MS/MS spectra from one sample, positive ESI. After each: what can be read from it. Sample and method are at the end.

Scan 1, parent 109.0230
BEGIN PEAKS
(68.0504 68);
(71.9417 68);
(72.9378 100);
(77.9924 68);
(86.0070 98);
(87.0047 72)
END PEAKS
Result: Reads as inorganic or metal-containing ion. A better scan would help confirm this. Retention 12.3 min.

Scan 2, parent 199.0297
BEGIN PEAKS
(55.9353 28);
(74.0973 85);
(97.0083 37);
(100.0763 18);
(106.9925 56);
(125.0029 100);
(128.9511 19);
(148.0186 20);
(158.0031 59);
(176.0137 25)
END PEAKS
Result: Not annotated. Retention 12.3 min.

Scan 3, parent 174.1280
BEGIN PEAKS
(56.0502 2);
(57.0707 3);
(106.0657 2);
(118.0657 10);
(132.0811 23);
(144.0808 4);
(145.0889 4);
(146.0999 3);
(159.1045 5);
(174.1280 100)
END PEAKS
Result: [M+H]+ of C12H15N, probably 2,2,4-Trimethyl-1,2-dihydroquinoline, CC1=CC(C)(C)Nc2ccccc21. Retention 12.3 min.
Peak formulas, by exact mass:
m/z 174.1280 C12H16N+ precursor
m/z 159.1045 C11H13N+•
m/z 145.0889 C10H11N+•
m/z 144.0808 C10H10N+ loss of C2H6
m/z 132.0811 C9H10N+ loss of C3H6
m/z 118.0657 C8H8N+ loss of C4H8
m/z 106.0657 C7H8N+ loss of C5H8
m/z 57.0707 C4H9+ loss of C8H7N
m/z 56.0502 C3H6N+ loss of C9H10
Possible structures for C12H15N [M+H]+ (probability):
2,2,4-Trimethyl-1,2-dihydroquinoline, CC1=CC(C)(C)Nc2ccccc21 0.80
something else 0.20

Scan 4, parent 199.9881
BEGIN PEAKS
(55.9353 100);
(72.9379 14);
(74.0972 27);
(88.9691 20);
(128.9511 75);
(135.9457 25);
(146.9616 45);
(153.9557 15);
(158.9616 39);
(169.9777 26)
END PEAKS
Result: Reads as inorganic or metal-containing ion. Retention 12.3 min.

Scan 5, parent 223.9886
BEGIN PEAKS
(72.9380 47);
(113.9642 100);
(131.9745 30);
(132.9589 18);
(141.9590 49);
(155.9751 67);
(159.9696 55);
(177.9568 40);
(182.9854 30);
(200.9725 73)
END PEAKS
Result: Reads as inorganic or metal-containing ion. Retention 12.5 min.

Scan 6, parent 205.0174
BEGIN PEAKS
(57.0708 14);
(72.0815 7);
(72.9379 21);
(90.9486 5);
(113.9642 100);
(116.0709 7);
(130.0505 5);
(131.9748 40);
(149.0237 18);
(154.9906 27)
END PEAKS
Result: Reads as inorganic or metal-containing ion. Retention 12.3 min.

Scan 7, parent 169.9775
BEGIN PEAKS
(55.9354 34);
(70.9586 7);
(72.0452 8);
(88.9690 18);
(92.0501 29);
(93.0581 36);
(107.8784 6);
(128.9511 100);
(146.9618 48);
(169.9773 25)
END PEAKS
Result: Reads as inorganic or metal-containing ion. Retention 12.3 min.

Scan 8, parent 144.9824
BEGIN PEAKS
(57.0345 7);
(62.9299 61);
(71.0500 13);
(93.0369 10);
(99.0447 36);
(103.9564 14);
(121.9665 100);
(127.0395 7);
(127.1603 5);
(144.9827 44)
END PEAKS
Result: Reads as inorganic or metal-containing ion. A better scan would help confirm this. Retention 12.4 min.

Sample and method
Organism or sample type: Mus musculus
MS platform: Q Exactive
Preparation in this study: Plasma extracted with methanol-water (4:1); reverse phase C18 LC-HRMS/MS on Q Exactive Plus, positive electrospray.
Sample: health: healthy; treatment: prebiotic; method: C18 positive, Q Exactive Plus; strain: C57Bl/6j; extract: methanol-water (4:1); material: blood plasma
Title: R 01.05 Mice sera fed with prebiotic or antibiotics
